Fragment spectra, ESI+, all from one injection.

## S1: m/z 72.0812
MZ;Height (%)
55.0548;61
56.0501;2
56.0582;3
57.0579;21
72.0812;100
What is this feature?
Likely formula C4H9N ([M+H]+, ion C4H10N+). Estimated probability 0.87. It comes off at 2.5 min.
Fragment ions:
  m/z 55.0548 C4H7+
  m/z 72.0812 C4H10N+ (precursor)

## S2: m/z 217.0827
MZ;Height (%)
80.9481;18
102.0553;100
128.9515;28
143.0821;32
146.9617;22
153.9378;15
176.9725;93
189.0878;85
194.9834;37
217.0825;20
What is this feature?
Likely formula C8H12N2O5 ([M+H]+, ion C8H13N2O5+). Likely class: Carboxylic acids and derivatives. Estimated probability 0.80. It comes off at 2.5 min.
Structure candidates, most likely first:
  2-[4-(carboxymethyl)-3-oxopiperazin-1-yl]acetic acid, O=C(O)CN1CCN(CC(=O)O)C(=O)C1 as [M+H]+ 0.19
  Ethylenediaminetriacetic acid, O=C(O)CNCCN(CC(=O)O)CC(=O)O as [M+H-H2O]+ 0.07
  something else 0.74
Fragment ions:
  m/z 102.0553 C4H8NO2+
  m/z 143.0821 C6H11N2O2+
  m/z 189.0878 C7H13N2O4+
  m/z 217.0825 C8H13N2O5+ (precursor)

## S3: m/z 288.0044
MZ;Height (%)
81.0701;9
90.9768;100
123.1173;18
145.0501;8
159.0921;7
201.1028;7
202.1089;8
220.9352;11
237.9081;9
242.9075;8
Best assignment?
Likely inorganic or metal-containing ion. This scan alone may not settle the call. Estimated probability 0.78. It comes off at 2.5 min.

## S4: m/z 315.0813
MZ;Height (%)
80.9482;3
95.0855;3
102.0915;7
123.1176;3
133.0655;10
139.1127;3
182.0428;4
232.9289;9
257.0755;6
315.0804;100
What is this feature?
Tentatively EDTA, O=C(O)CN(CCN(CC(=O)O)CC(=O)O)CC(=O)O (C10H16N2O8, [M+Na]+). Likely class: Carboxylic acids and derivatives. This scan alone may not settle the call. Estimated probability 0.64. It comes off at 2.4 min.
Structure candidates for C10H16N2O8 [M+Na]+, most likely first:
  EDTA, O=C(O)CN(CCN(CC(=O)O)CC(=O)O)CC(=O)O 0.64
  O=CC(O)N(CCN(CC(=O)O)CC(=O)O)CC(=O)O 0.05
  O=C(O)COCC(=O)NCCNC(=O)COCC(=O)O 0.03
  something else 0.28
Fragment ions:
  m/z 95.0855 C7H11+
  m/z 102.0915 C5H12NO+
  m/z 133.0655 C9H9O+
  m/z 139.1127 C9H15O+
  m/z 182.0428 C6H9NNaO4+
  m/z 257.0755 C8H14N2NaO6+
  m/z 315.0804 C10H16N2NaO8+ (precursor)

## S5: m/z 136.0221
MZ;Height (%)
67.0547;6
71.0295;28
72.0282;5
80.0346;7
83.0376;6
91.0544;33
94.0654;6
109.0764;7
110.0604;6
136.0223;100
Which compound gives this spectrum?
Best ion formula, uncertain: C7H6NS+. This spectrum alone may not be enough to confirm it. It comes off at 2.4 min.

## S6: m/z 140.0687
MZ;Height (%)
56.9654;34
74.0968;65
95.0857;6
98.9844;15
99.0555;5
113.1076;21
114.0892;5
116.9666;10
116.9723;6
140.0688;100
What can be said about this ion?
Best ion formula, uncertain: C5H11NNaO2+. Another ion of the same compound would help confirm this. Some main peaks are unassigned, so the spectrum may be mixed. It comes off at 2.5 min.

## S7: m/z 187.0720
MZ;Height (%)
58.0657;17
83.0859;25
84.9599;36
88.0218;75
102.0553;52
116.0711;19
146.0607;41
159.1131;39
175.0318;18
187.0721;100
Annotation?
Best ion formula, uncertain: C7H11N2O4+. This scan alone may not settle the call. It comes off at 2.5 min.

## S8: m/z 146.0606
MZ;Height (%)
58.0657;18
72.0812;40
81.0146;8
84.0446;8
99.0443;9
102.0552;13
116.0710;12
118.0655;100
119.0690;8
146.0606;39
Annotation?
Best ion formula, uncertain: C9H8NO+. Estimated probability 0.71. It comes off at 2.5 min.
Fragment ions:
  m/z 118.0655 C8H8N+
  m/z 146.0606 C9H8NO+ (precursor)

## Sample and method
Organism: Mus musculus
MS platform: Q Exactive
Study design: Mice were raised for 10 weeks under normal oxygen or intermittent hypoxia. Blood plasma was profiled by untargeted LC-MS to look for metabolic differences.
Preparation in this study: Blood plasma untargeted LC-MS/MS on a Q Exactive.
Material: blood plasma
Time: 10 weeks
Title: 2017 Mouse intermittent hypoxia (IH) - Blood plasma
